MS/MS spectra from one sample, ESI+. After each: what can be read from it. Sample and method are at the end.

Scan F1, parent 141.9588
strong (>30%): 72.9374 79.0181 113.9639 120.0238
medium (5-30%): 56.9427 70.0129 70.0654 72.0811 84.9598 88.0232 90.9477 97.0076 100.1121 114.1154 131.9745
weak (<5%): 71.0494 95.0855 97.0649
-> Reads as iron adduct ion (FeC3H4NO2+). Confidence 0.97. RT 3.6 min.

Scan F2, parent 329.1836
strong (>30%): 209.1175 [C12H17O3+] 295.1905 329.1836 [C17H26N2NaO3+ (precursor)]
medium (5-30%): 125.0600 [C7H9O2+] 127.1119 [C8H15O+] 148.0736 [C7H11NNaO+] 158.1540 [C9H20NO+] 163.1118 [C11H15O+] 191.1069 [C12H15O2+] 277.1799 [C17H25O3+]
weak (<5%): 81.0700 [C6H9+] 95.0855 [C7H11+] 121.1014 [C9H13+] 155.1070 [C9H15O2+] 181.1226 [C11H17O2+] 197.1176 [C11H17O3+] 210.1209 296.1938
-> Best ion formula, uncertain: C17H26N2NaO3+. A better scan would help confirm this. Confidence 0.71. RT 3.6 min.

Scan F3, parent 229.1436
strong (>30%): 121.1014 [C9H13+] 137.0966 [C9H13O+] 147.1171 [C11H15+] 177.1276 195.1385 229.1436 [C12H21O4+ (precursor)]
medium (5-30%): 67.0546 [C5H7+] 81.0701 [C6H9+] 95.0855 [C7H11+] 109.1014 [C8H13+] 119.0856 [C9H11+] 123.1169 [C9H15+] 149.0598 [C9H9O2+] 149.1325 [C11H17+] 157.1012 [C12H13+] 165.1277 [C11H17O+] 167.1432 [C11H19O+] 213.1487
-> Composition C12H21O4+; not identified further. Confidence 1.00. RT 3.7 min.

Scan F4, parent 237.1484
strong (>30%): 123.0806 [C8H11O+] 127.0158 137.0963 [C9H13O+] 159.1169 [C12H15+] 179.1069 [C11H15O2+]
medium (5-30%): 89.0598 97.0650 [C6H9O+] 107.0858 [C8H11+] 109.1015 [C8H13+] 119.0858 [C9H11+] 121.1017 [C9H13+] 135.1173 [C10H15+] 161.0965 [C11H13O+] 172.9778 177.1278 [C12H17O+] 180.1107 194.0971 237.1476 [C14H21O3+ (precursor)]
-> C14H21O3+; most likely C14H20O3 as [M+H]+. No structure assigned. A better scan would help confirm this. Confidence 0.90. RT 3.7 min.
Ranked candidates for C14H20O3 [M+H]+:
CC(=O)C=C(C)C12OOC(C=C1C)CC2(C)C 0.39
CC(=O)C=C(C)C12OC1(C)C1OC1CC2(C)C 0.12
CC(=O)C=C(C)C1(O)C(C)=CC(=O)CC1(C)C 0.10
4-[5-(4-oxopentan-2-yl)furan-2-yl]pentan-2-one, CC(=O)CC(C)c1ccc(C(C)CC(C)=O)o1 0.09
none of these 0.30

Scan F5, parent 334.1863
strong (>30%): 69.0703 [C5H9+] 91.8881 95.0855 [C7H11+] 97.0649 [C6H9O+] 99.0443 [C5H7O2+] 101.0597 [C5H9O2+] 109.0652 [C7H9O+] 113.0598 [C6H9O2+] 115.0756 [C6H11O2+] 123.0809 [C8H11O+] 131.0706 [C6H11O3+] 166.0688 263.1649 281.1751
medium (5-30%): 111.0807 [C7H11O+] 125.0965 [C8H13O+] 149.0601 [C9H9O2+] 299.1854
-> C15H28NO7+; most likely C15H24O7 as [M+NH4]+. No structure assigned. Confidence 0.85. RT 3.7 min.
Ranked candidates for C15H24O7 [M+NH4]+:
CC1(C)OCC(C2OC(C)(C)OC2C2OC(C)(C)OC2=O)O1 0.11
none of these 0.89

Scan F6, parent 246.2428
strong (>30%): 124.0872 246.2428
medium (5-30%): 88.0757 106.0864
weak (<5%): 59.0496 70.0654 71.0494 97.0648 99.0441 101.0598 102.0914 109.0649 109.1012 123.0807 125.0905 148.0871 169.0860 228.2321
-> Composition C14H32NO2+; not identified further. RT 3.7 min.

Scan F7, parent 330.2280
strong (>30%): 209.1176 295.1902 [C17H27O4+]
medium (5-30%): 71.0494 [C4H7O+] 81.0701 [C6H9+] 95.0856 [C7H11+] 107.0855 [C8H11+] 109.1014 [C8H13+] 121.1013 [C9H13+] 123.0807 [C8H11O+] 125.0600 [C7H9O2+] 127.1121 [C8H15O+] 149.0597 [C9H9O2+] 170.1178 [C9H16NO2+] 172.1697 [C10H22NO+] 188.1285 [C9H18NO3+] 197.1179 [C11H17O3+] 210.1210 277.1800 [C17H25O3+]
-> Composition C17H32NO5+; not identified further. Confidence 0.97. RT 3.7 min.

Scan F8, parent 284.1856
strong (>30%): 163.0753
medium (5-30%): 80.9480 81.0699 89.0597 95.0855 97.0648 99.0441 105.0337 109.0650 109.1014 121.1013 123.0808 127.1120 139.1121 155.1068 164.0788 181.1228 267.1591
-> C15H26NO4+; most likely C15H22O4 as [M+NH4]+. No structure assigned. Some main peaks are unassigned, so the spectrum may be mixed. RT 3.7 min.

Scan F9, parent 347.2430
strong (>30%): 275.2006 [C18H27O2+] 293.2111 [C18H29O3+]
medium (5-30%): 67.0546 [C5H7+] 69.0702 [C5H9+] 81.0700 [C6H9+] 93.0699 [C7H9+] 95.0855 [C7H11+] 107.0856 [C8H11+] 109.1012 [C8H13+] 119.0857 [C9H11+] 121.1014 [C9H13+] 133.1015 [C10H13+] 145.1015 [C11H13+] 153.0912 [C9H13O2+] 159.1168 [C12H15+] 257.1902 [C18H25O+] 276.2038 294.2158
-> C18H35O6+; most likely C18H34O6 as [M+H]+. No structure assigned. Class: Fatty Acyls. Confidence 1.00. RT 3.8 min.
Ranked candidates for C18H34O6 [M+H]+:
Phloionic acid, O=C(O)CCCCCCCC(O)C(O)CCCCCCCC(=O)O 0.30
none of these 0.70

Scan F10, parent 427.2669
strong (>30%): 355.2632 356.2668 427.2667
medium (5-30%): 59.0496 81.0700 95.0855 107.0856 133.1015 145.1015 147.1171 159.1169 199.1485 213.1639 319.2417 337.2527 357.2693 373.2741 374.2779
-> Composition C21H40NaO7+; not identified further. This ion alone may not settle the call. RT 3.8 min.

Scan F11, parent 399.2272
strong (>30%): 107.0493 [C7H7O+] 168.1020 [C9H14NO2+] 293.1857 [C16H25N2O3+]
medium (5-30%): 99.0441 [C5H7O2+] 108.0808 [C7H10N+] 125.0965 [C8H13O+] 129.0546 [C6H9O3+] 149.0599 [C9H9O2+] 150.0916 [C9H12NO+] 169.1055 180.1021 [C10H14NO2+] 274.1439 [C16H20NO3+] 275.1759 [C16H23N2O2+] 294.1893
weak (<5%): 71.0858 [C5H11+] 83.0855 [C6H11+] 93.0699 [C7H9+] 101.0600
-> C23H31N2O4+; most likely C23H30N2O4 as [M+H]+. No structure assigned. Confidence 0.82. RT 3.8 min.

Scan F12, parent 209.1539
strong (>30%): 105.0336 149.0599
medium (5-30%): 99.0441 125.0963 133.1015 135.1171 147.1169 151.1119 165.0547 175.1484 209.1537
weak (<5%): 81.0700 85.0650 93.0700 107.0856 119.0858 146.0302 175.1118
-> C13H21O2+; most likely C13H20O2 as [M+H]+. No structure assigned. Some main peaks are unassigned, so the spectrum may be mixed. RT 3.8 min.

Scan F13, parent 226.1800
strong (>30%): 90.9766 163.1482 [C12H19+] 180.1749 [C12H22N+] 209.1539 [C13H21O2+] 226.1802 [C13H24NO2+ (precursor)]
medium (5-30%): 69.0701 [C5H9+] 81.0700 [C6H9+] 83.0856 [C6H11+] 93.0699 [C7H9+] 95.0856 [C7H11+] 97.0649 [C6H9O+] 97.1012 [C7H13+] 107.0856 [C8H11+] 109.1013 [C8H13+] 121.1014 [C9H13+] 123.0806 [C8H11O+] 149.1326 [C11H17+] 208.1701 [C13H22NO+]
-> Best ion formula, uncertain: C13H24NO2+. Confidence 0.88. RT 3.8 min.

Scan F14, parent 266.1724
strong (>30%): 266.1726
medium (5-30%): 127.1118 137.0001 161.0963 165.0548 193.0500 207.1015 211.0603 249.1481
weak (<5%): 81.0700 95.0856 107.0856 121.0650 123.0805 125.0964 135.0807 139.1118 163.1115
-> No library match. No confident formula. By mass alone: 139.1118 C9H15O+, 127.1118 C8H15O+, 125.0964 C8H13O+, 95.0856 C7H11+, 81.0700 C6H9+. RT 3.8 min.

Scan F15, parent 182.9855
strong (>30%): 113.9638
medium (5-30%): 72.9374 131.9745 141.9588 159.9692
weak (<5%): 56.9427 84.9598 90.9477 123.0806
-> Reads as inorganic or metal-containing ion. Confidence 0.80. RT 3.8 min.

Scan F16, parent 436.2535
strong (>30%): 83.0856 [C6H11+] 125.0963 [C8H13O+] 175.0966 [C8H15O4+] 189.1124 [C9H17O4+] 213.1123 [C11H17O4+] 227.1277 [C12H19O4+] 231.1228 [C11H19O5+] 245.1384 [C12H21O5+] 401.2169 [C20H33O8+]
medium (5-30%): 55.0547 [C4H7+] 97.1012 [C7H13+] 111.0805 [C7H11O+] 157.0859 [C8H13O3+] 171.1015 [C9H15O3+] 214.1156 228.1313 383.2062 [C20H31O7+] 402.2205
-> Best ion formula, uncertain: C20H38NO9+. RT 3.8 min.

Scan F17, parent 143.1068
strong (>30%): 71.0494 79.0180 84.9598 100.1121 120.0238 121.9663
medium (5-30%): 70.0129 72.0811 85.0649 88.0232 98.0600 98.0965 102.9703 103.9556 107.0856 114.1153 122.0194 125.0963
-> Best ion formula, uncertain: C8H15O2+. Some main peaks are unassigned, so the spectrum may be mixed. RT 3.8 min.

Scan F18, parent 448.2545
strong (>30%): 123.0805 [C8H11O+] 125.0963 [C8H13O+] 227.1277 [C12H19O4+]
medium (5-30%): 81.0700 [C6H9+] 95.0854 [C7H11+] 97.1012 [C7H13+] 105.0700 [C8H9+] 107.0856 [C8H11+] 141.0915 [C8H13O2+] 151.0753 [C9H11O2+] 171.1015 [C9H15O3+] 187.0967 [C9H15O4+] 189.1124 [C9H17O4+] 228.1315 243.1226 [C12H19O5+] 245.1380 [C12H21O5+] 413.2169 [C21H33O8+] 414.2198
-> Best ion formula, uncertain: C21H38NO9+. RT 3.9 min.

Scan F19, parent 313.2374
strong (>30%): 67.0545 [C5H7+] 69.0702 [C5H9+] 81.0700 [C6H9+] 93.0699 [C7H9+] 95.0856 [C7H11+] 109.1014 [C8H13+] 128.1436 149.0599 [C9H9O2+] 173.1176 [C9H17O3+] 277.2161 [C18H29O2+]
medium (5-30%): 74.0968 83.0856 [C6H11+] 107.0858 [C8H11+] 121.1016 [C9H13+] 133.1017 [C10H13+] 135.1173 [C10H15+] 155.1071 [C9H15O2+] 295.2274 [C18H31O3+]
-> C18H33O4+; most likely C18H32O4 as [M+H]+. No structure assigned. Confidence 0.78. RT 3.9 min.

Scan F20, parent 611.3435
strong (>30%): 150.0915 [C9H12NO+] 168.1020 [C9H14NO2+] 293.1859 [C16H25N2O3+]
medium (5-30%): 91.8894 108.0808 [C7H10N+] 126.0915 [C7H12NO+] 169.1054 180.1021 [C10H14NO2+] 275.1754 [C16H23N2O2+] 294.1893
weak (<5%): 151.0951 276.1794
-> Best ion formula, uncertain: C33H47N4O7+. Class: Tetrapyrroles and derivatives. Confidence 0.85. RT 3.9 min.

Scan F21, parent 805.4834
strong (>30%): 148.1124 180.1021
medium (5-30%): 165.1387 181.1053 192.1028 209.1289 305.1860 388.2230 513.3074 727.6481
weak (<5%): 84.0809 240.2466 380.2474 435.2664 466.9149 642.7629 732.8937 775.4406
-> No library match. No confident formula. By mass alone: 165.1387 C10H17N2+, 148.1124 C10H14N+. RT 3.9 min.

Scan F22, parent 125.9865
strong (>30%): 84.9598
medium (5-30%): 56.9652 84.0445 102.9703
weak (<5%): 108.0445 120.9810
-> Reads as calcium adduct ion (CaC3H4NO2+). Confidence 0.65. RT 4.0 min.

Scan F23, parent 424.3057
strong (>30%): 271.1692 335.2369 [C24H31O+] 353.2476 [C24H33O2+] 354.2506 371.2581 [C24H35O3+]
medium (5-30%): 95.0855 [C7H11+] 145.1015 [C11H13+] 157.1011 [C12H13+] 209.1327 [C16H17+] 227.1429 [C16H19O+] 235.1482 245.1538 253.1588 297.1847 317.2264 336.2404 372.2609 389.2690 [C24H37O4+]
-> [M+NH4]+ of C24H38O5; best candidate, uncertain: 7-Ketodeoxycholic acid, CC(CCC(=O)O)C1CCC2C3C(=O)CC4CC(O)CCC4(C)C3CC(O)C12C. Class: Steroids and steroid derivatives. Confidence 0.66. RT 4.0 min.
Ranked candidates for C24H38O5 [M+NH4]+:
7-Ketodeoxycholic acid, CC(CCC(=O)O)C1CCC2C3C(=O)CC4CC(O)CCC4(C)C3CC(O)C12C 0.66
none of these 0.34

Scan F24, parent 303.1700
strong (>30%): 90.9767 180.1024 [C10H14NO2+] 243.1493 [C15H19N2O+] 303.1699 [C17H23N2O3+ (precursor)]
medium (5-30%): 81.0699 [C6H9+] 86.0965 [C5H12N+] 91.8889 95.0855 [C7H11+] 99.0441 [C5H7O2+] 101.0598 [C5H9O2+] 109.0651 [C7H9O+] 113.0597 [C6H9O2+] 141.0911 [C8H13O2+] 148.0759 [C9H10NO+] 166.0863 [C9H12NO2+] 225.1484 [C13H21O3+] 230.1418 244.1521
-> C17H23N2O3+; most likely C17H22N2O3 as [M+H]+. No structure assigned. A better scan would help confirm this. Confidence 0.83. RT 4.0 min.
Ranked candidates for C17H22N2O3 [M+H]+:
CCC1=C(C)C(=O)NC1=Cc1[nH]c(C)c(CCC(=O)O)c1C 0.23
none of these 0.77

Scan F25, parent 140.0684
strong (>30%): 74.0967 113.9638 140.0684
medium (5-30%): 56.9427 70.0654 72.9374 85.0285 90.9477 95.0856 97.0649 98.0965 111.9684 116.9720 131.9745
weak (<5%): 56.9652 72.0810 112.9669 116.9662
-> Best ion formula, uncertain: C5H11NNaO2+. This spectrum alone may not be enough to confirm it. Some main peaks are unassigned, so the spectrum may be mixed. RT 4.1 min.
